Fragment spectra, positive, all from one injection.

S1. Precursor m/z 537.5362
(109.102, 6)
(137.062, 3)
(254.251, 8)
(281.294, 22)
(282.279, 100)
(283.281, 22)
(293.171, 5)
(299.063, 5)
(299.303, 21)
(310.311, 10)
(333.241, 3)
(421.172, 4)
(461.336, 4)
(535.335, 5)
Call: [M+H]+ of C34H68N2O2; a weak lead is N-[2-(hexadecanoylamino)ethyl]hexadecanamide, CCCCCCCCCCCCCCCC(=O)NCCNC(=O)CCCCCCCCCCCCCCC or something close to it. Likely class: Fatty Acyls. Eluted at 825 s.
Possible structures for C34H68N2O2 [M+H]+ (probability): N-[2-(hexadecanoylamino)ethyl]hexadecanamide, CCCCCCCCCCCCCCCC(=O)NCCNC(=O)CCCCCCCCCCCCCCC: 0.63; not listed: 0.37

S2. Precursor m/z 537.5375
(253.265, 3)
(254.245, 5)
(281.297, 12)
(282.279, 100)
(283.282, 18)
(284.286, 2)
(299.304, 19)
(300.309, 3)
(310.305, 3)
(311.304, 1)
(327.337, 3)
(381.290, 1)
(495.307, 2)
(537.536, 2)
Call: [M+H]+ of C34H68N2O2; a weak lead is N-[2-(hexadecanoylamino)ethyl]hexadecanamide, CCCCCCCCCCCCCCCC(=O)NCCNC(=O)CCCCCCCCCCCCCCC or something close to it. Likely class: Fatty Acyls. Eluted at 780 s.
Possible structures for C34H68N2O2 [M+H]+ (probability): N-[2-(hexadecanoylamino)ethyl]hexadecanamide, CCCCCCCCCCCCCCCC(=O)NCCNC(=O)CCCCCCCCCCCCCCC: 0.66; not listed: 0.34

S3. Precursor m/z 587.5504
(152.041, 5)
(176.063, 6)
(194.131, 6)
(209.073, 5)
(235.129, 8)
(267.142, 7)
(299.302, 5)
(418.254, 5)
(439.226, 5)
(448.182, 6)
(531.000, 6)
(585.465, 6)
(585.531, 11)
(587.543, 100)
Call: The ion is C36H72N2NaO2+. Another ion of the same compound would help confirm this. Eluted at 788 s.

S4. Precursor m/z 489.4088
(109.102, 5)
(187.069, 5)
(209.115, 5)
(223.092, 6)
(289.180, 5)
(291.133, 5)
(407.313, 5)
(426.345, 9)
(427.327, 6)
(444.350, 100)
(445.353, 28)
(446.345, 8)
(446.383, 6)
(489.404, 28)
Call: Neutral losses: C2H7N to 444.350. Low-mass fragments fit 109.102 C8H13+. Eluted at 1104 s.

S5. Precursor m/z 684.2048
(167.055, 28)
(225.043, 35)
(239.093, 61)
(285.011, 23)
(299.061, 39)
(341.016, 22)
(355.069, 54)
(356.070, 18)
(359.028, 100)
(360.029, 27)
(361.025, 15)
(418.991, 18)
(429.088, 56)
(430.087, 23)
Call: Reads as siloxane background ion. Eluted at 819 s.

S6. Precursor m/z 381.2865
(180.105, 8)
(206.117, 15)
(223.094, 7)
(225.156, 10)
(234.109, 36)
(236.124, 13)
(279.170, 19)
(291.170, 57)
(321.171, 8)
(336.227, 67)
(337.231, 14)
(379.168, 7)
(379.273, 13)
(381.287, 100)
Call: Neutral losses: C2H7N to 336.227. Ion C20H37N4O3+, likely [M+H]+ of C20H36N4O3; structure open. Eluted at 773 s.

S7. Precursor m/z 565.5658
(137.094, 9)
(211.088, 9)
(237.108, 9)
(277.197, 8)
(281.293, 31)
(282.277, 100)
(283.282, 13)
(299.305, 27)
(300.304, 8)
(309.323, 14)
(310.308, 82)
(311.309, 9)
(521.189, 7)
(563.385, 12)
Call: [M+H]+ of C36H72N2O2; a weak lead is N-[2-(hexadecanoylamino)ethyl]octadecanamide, CCCCCCCCCCCCCCCCCC(=O)NCCNC(=O)CCCCCCCCCCCCCCC or something close to it. Eluted at 1163 s.
Possible structures for C36H72N2O2 [M+H]+ (probability): N-[2-(hexadecanoylamino)ethyl]octadecanamide, CCCCCCCCCCCCCCCCCC(=O)NCCNC(=O)CCCCCCCCCCCCCCC: 0.40; not listed: 0.60

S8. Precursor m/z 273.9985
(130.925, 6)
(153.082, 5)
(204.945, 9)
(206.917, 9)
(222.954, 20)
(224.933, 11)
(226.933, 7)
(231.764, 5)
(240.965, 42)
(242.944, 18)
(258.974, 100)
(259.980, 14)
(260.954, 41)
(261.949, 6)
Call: Reads as inorganic or metal-containing ion. Eluted at 1081 s.

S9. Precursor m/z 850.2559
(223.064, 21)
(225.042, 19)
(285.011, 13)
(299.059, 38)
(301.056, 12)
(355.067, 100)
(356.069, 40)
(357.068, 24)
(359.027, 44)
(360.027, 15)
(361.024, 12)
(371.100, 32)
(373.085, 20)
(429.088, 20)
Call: Reads as siloxane background ion. Eluted at 808 s.

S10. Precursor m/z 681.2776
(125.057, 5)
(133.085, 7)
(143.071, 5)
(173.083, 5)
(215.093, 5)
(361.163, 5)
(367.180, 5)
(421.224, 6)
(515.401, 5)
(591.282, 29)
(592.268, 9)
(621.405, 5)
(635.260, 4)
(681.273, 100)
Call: No confident match or formula. Eluted at 1143 s.

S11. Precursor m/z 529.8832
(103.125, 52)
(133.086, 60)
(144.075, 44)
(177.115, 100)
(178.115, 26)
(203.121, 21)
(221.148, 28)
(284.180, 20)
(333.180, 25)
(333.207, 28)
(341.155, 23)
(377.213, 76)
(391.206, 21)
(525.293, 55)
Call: Low-mass fragments fit 144.075 C5H10N3O2+, 103.125 C5H15N2+. Eluted at 859 s.

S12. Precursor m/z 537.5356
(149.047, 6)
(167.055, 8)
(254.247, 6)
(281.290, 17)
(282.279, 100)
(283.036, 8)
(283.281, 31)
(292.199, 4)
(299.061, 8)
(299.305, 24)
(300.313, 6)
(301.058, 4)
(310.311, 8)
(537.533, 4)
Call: Ion formula probably C34H69N2O2+. A better scan would help confirm this. Eluted at 1155 s.
Possible structures for C34H68N2O2 [M+H]+ (probability): N-[2-(hexadecanoylamino)ethyl]hexadecanamide, CCCCCCCCCCCCCCCC(=O)NCCNC(=O)CCCCCCCCCCCCCCC: 0.25; not listed: 0.75

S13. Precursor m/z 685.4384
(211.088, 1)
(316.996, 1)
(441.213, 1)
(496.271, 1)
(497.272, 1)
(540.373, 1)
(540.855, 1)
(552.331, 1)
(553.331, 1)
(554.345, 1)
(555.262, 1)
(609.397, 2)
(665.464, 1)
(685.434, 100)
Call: Ion formula probably C42H63NaO4P+. Another ion of the same compound would help confirm this. Eluted at 796 s.

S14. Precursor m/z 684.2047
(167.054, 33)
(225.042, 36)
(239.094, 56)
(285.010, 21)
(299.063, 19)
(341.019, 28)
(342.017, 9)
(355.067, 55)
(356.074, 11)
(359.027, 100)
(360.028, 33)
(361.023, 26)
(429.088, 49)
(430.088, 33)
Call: Reads as siloxane background ion. Eluted at 817 s.

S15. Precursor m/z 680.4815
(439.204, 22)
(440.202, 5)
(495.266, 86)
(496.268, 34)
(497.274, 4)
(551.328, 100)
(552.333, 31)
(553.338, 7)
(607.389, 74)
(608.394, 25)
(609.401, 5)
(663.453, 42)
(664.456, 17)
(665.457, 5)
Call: Neutral losses: NH3 to 663.453. Likely Tris(2,4-di-tert-butylphenyl)phosphate, CC(C)(C)c1ccc(OP(=O)(Oc2ccc(C(C)(C)C)cc2C(C)(C)C)Oc2ccc(C(C)(C)C)cc2C(C)(C)C)c(C(C)(C)C)c1 (C42H63O4P, [M+NH4]+). Likely class: Organic phosphoric acids and derivatives. Eluted at 799 s.
Possible structures for C42H63O4P [M+NH4]+ (probability): Tris(2,4-di-tert-butylphenyl)phosphate, CC(C)(C)c1ccc(OP(=O)(Oc2ccc(C(C)(C)C)cc2C(C)(C)C)Oc2ccc(C(C)(C)C)cc2C(C)(C)C)c(C(C)(C)C)c1: 0.84; not listed: 0.16

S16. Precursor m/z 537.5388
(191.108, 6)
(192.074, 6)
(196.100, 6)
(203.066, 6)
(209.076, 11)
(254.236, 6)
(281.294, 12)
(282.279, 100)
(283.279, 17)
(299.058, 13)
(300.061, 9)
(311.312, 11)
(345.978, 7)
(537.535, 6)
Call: Ion formula probably C34H69N2O2+. A better scan would help confirm this. Eluted at 1144 s.
Possible structures for C34H68N2O2 [M+H]+ (probability): N-[2-(hexadecanoylamino)ethyl]hexadecanamide, CCCCCCCCCCCCCCCC(=O)NCCNC(=O)CCCCCCCCCCCCCCC: 0.29; not listed: 0.71

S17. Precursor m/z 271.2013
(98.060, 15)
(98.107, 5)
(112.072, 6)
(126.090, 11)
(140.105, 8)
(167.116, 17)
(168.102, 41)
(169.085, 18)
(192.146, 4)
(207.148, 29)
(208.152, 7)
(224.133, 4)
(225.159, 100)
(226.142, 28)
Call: Neutral losses: C2H7N to 226.142, C2H6O to 225.159. Formula candidates: C14H27N2O3+ 0.60. The first would be C14H26N2O3 as [M+H]+. Eluted at 821 s.

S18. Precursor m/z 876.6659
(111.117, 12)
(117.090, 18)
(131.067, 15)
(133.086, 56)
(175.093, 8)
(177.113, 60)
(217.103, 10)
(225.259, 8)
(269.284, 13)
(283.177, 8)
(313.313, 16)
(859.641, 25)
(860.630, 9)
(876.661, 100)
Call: Neutral losses: NH3 to 859.641. Ion formula probably C44H94NO15+. Eluted at 793 s.
Possible structures for C44H90O15 [M+NH4]+ (probability): CCCCCCCCCCCCCCCCOCCOCCOCCOCCOCCOCCOCCOCCOCCOCCOCCOCCOCCOCCO: 0.09; CCCCCCCCOCCOCCOCCOCCOCCOCCOCCOCCOCCOCCOCCOCCOCCOCCOCCCCCCCC: 0.04; not listed: 0.87

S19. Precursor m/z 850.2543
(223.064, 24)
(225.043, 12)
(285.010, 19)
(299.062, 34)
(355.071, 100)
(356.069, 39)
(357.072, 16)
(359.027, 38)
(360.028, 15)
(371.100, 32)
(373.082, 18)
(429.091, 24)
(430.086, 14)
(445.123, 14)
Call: Reads as siloxane background ion. Eluted at 842 s.

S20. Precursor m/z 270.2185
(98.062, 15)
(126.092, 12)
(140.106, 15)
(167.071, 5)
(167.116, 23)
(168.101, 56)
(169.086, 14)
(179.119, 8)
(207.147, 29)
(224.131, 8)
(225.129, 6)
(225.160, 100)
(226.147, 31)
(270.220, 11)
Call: Neutral losses: C2H7N to 225.160. Ion formula probably C14H28N3O2+. Eluted at 806 s.

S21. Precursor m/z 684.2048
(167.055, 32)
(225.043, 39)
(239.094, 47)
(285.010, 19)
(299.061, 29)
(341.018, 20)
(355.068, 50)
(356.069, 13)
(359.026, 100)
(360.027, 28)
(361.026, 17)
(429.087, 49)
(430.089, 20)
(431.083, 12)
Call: Reads as siloxane background ion. Eluted at 822 s.

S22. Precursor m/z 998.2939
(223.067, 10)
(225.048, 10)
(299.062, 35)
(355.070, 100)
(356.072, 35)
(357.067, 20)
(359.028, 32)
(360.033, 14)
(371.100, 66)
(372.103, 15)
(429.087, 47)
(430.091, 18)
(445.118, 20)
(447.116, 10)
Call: Reads as siloxane background ion. Eluted at 807 s.

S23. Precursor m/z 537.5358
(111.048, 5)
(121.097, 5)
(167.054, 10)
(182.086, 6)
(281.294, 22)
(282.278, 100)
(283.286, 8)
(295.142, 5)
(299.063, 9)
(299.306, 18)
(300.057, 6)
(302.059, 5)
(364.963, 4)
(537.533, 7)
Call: Ion formula probably C34H69N2O2+. Eluted at 1147 s.
Possible structures for C34H68N2O2 [M+H]+ (probability): N-[2-(hexadecanoylamino)ethyl]hexadecanamide, CCCCCCCCCCCCCCCC(=O)NCCNC(=O)CCCCCCCCCCCCCCC: 0.31; not listed: 0.69

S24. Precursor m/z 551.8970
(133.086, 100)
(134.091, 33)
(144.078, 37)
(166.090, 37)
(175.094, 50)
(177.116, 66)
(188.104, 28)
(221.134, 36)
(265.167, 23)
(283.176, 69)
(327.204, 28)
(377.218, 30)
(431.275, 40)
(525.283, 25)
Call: No annotation. Eluted at 858 s.

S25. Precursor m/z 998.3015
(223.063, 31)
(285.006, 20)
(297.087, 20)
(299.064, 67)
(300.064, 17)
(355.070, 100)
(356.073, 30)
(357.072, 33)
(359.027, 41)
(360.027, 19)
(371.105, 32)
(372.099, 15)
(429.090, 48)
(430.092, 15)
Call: Reads as siloxane background ion. Eluted at 785 s.

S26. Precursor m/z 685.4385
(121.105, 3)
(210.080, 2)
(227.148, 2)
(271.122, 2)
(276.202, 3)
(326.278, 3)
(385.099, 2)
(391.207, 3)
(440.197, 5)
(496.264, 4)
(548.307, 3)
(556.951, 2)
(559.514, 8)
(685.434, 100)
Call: Ion formula probably C42H63NaO4P+. Another ion of the same compound would help confirm this. Eluted at 755 s.

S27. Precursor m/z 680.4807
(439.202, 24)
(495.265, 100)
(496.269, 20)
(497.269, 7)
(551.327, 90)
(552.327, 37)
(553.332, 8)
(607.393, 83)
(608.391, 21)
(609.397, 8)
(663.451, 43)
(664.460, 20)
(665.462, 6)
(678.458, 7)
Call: Neutral losses: NH3 to 663.451. Ion formula probably C42H67NO4P+. Likely class: Organic phosphoric acids and derivatives. Eluted at 761 s.

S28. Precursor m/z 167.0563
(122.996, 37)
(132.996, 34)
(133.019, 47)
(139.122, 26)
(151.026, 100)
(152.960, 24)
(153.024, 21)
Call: Ion formula probably C5H11O6+. A better scan would help confirm this. Much of the strong signal is not assigned to this ion. Eluted at 1081 s.

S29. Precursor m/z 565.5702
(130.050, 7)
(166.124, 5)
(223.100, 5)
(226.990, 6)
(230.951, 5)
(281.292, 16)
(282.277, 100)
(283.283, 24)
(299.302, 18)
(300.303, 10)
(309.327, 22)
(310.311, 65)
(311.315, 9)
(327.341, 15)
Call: [M+H]+ of C36H72N2O2; a weak lead is N-[2-(hexadecanoylamino)ethyl]octadecanamide, CCCCCCCCCCCCCCCCCC(=O)NCCNC(=O)CCCCCCCCCCCCCCC or something close to it. A better scan would help confirm this. Eluted at 1162 s.
Possible structures for C36H72N2O2 [M+H]+ (probability): N-[2-(hexadecanoylamino)ethyl]octadecanamide, CCCCCCCCCCCCCCCCCC(=O)NCCNC(=O)CCCCCCCCCCCCCCC: 0.69; not listed: 0.31

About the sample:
Species named by the depositors: Colostethus panamansis
Mass spectrometer: maXis
Medium: R2A broth
Setting: ventral skin
Extract: ethyl acetate
Project: 3D molecular cartography of the Panamanian rocket frog Colostethus panamansis (Dendrobatidae)
MassIVE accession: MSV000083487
